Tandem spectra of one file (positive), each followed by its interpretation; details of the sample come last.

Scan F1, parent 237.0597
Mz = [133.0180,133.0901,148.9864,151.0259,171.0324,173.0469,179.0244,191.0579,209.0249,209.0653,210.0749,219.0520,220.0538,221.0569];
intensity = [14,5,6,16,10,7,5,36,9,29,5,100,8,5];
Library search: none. Formula candidates: C9H9N4O4+ (score 0.12, explains 44%); C9H17O3S2+ (score 0.08, explains 50%). Mass differences fit CO to 209.0653. Retention time: 48 s.

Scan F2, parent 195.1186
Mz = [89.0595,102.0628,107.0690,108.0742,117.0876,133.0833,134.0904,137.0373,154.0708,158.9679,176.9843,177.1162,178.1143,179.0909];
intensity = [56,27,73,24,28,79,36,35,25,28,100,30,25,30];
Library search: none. Formula: undetermined. Retention time: 49 s.

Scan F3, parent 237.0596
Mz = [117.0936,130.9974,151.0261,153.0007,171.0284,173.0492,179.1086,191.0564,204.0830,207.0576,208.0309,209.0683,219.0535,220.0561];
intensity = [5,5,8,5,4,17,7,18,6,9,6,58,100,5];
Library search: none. Formula candidates: C9H9N4O4+ (score 0.17, explains 57%). Retention time: 54 s.

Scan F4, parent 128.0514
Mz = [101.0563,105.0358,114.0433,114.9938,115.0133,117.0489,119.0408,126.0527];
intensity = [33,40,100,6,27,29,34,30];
Best ion formula, uncertain: C6H10NS+. This scan alone may not settle the call. Some main peaks are unassigned, so the spectrum may be mixed. Retention time: 55 s.

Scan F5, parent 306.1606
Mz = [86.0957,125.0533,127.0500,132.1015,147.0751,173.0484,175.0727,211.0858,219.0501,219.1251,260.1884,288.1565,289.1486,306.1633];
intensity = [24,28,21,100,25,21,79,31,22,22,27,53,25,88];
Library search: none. Formula: undetermined. Fragments with one fitting formula: 147.0751 C5H11N2O3+, 86.0957 C5H12N+. Often a marker: 86.0957 (leucine or isoleucine immonium); isomers are possible. Retention time: 57 s.

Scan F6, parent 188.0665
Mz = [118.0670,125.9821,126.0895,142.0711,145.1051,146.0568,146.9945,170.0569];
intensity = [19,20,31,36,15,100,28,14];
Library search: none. Formula: undetermined. Mass differences fit H2O to 170.0569, C2H2O to 146.0568. Retention time: 65 s.

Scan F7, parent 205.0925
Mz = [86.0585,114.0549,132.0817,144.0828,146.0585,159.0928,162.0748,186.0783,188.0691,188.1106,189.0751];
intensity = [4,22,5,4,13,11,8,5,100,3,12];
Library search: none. Formula candidates: C9H14N2NaO2+ (score 0.09, explains 70%). Retention time: 66 s.

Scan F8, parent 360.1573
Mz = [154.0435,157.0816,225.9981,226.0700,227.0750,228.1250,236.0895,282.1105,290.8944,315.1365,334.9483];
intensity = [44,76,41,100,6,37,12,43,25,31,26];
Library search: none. Formula: undetermined. Mass differences fit CH3NO to 315.1365, C6H6 to 282.1105. Retention time: 67 s.

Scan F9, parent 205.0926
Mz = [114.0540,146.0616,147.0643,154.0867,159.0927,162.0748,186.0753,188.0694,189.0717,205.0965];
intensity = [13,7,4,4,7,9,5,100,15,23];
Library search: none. Formula candidates: C9H12F3N2+ (score 0.19, explains 34%). Retention time: 68 s.

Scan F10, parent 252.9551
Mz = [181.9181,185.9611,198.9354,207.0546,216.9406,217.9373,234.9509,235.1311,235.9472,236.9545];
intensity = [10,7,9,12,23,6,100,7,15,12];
Reads as inorganic or metal-containing ion. Confidence 0.80. Retention time: 70 s.

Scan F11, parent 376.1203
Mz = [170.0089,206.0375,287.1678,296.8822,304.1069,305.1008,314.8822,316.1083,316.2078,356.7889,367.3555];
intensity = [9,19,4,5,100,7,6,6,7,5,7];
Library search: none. Formula candidates: C22H18NO5+ (score 0.28, explains 52%). Retention time: 71 s.

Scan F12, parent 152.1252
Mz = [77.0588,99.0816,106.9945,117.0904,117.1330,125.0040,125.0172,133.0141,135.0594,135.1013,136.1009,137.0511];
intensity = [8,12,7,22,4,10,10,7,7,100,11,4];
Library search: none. Formula: undetermined. Fragments with one fitting formula: 77.0588 C3H9O2+. Retention time: 71 s.

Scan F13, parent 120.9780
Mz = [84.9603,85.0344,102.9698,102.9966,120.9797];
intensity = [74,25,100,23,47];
Reads as inorganic or metal-containing ion. Confidence 0.80. Retention time: 71 s.

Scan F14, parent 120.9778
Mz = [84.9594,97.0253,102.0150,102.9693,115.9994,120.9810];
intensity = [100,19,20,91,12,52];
Reads as inorganic or metal-containing ion. Confidence 0.80. Retention time: 72 s.

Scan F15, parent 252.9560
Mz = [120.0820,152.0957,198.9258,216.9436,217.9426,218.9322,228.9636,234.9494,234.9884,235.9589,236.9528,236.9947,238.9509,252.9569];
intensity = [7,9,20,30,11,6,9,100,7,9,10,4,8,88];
Reads as inorganic or metal-containing ion. Confidence 0.80. Retention time: 73 s.

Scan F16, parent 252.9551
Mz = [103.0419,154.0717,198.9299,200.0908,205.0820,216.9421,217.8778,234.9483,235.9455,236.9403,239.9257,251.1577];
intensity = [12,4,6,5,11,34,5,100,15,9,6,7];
Reads as inorganic or metal-containing ion. Confidence 0.80. Retention time: 74 s.

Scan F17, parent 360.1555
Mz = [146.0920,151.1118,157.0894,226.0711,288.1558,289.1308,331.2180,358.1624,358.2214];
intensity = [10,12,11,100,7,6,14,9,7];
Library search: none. Formula candidates: C18H22N3O5+ (score 0.31, explains 74%). Retention time: 75 s.

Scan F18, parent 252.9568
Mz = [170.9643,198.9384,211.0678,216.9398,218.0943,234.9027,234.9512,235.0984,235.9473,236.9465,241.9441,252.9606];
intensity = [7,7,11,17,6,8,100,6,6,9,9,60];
Reads as inorganic or metal-containing ion. Confidence 0.80. Retention time: 75 s.

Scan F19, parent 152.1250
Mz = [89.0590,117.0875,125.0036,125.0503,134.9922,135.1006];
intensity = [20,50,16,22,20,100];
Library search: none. Formula: undetermined. Mass differences fit H2O + NH3 to 117.0875. Retention time: 75 s.

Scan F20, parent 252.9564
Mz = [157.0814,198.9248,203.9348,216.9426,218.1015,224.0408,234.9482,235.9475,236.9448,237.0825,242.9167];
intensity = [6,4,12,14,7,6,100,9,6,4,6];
Reads as inorganic or metal-containing ion. Confidence 0.80. Retention time: 76 s.

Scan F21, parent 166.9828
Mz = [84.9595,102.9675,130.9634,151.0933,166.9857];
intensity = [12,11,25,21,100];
Reads as inorganic or metal-containing ion. This scan alone may not settle the call. Confidence 0.62. Retention time: 77 s.

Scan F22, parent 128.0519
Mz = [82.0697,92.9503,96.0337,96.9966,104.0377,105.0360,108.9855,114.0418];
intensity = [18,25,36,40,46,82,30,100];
Best ion formula, uncertain: C6H10NS+. This scan alone may not settle the call. Some main peaks are unassigned, so the spectrum may be mixed. Retention time: 77 s.

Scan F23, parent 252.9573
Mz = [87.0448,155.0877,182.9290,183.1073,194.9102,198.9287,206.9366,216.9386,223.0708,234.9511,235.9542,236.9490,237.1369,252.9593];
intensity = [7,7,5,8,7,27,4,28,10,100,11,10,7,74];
Reads as inorganic or metal-containing ion. Confidence 0.80. Retention time: 78 s.

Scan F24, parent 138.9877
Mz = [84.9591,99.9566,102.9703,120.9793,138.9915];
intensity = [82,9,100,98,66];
Reads as inorganic or metal-containing ion. This scan alone may not settle the call. Confidence 0.75. Retention time: 79 s.

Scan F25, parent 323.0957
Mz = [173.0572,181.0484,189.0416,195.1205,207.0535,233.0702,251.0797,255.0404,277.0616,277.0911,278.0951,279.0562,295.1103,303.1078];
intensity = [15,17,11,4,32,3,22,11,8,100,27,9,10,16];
Best ion formula, uncertain: C16H16N2NaO4+. Retention time: 82 s.

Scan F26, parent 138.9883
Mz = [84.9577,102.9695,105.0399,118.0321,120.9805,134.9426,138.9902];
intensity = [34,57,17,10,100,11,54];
Reads as inorganic or metal-containing ion. This scan alone may not settle the call. Confidence 0.74. Retention time: 84 s.

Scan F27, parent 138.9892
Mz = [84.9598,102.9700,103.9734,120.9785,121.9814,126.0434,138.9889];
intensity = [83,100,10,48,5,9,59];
Likely calcium adduct ion: CaCH7O5+. This scan alone may not settle the call. Confidence 0.78. Retention time: 88 s.

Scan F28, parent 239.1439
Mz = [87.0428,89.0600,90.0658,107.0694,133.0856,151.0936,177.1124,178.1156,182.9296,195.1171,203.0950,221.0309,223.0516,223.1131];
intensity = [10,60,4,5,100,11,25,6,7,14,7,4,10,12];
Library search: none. Formula: undetermined. Fragments with one fitting formula: 89.0600 C4H9O2+. Often a marker: 89.0600 (polyethylene glycol unit); isomers are possible. Retention time: 89 s.

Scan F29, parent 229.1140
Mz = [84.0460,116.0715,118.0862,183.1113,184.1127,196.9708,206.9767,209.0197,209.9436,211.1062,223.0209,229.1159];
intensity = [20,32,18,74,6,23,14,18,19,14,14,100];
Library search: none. Formula: undetermined. Fragments with one fitting formula: 118.0862 C5H12NO2+, 84.0460 C4H6NO+. Often a marker: 84.0460 (glutamate or glutamine fragment); isomers are possible. Retention time: 89 s.

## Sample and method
Organism or sample type: Homo sapiens
MS platform: maXis
Study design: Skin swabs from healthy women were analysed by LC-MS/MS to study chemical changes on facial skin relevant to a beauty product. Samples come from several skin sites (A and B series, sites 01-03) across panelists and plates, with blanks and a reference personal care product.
Extract: ethanol-water 1:1
Method: C18 reverse phase, ESI positive, maXis
Clinical group: healthy
Material: facial skin swab
Study: Shiseido skin samples
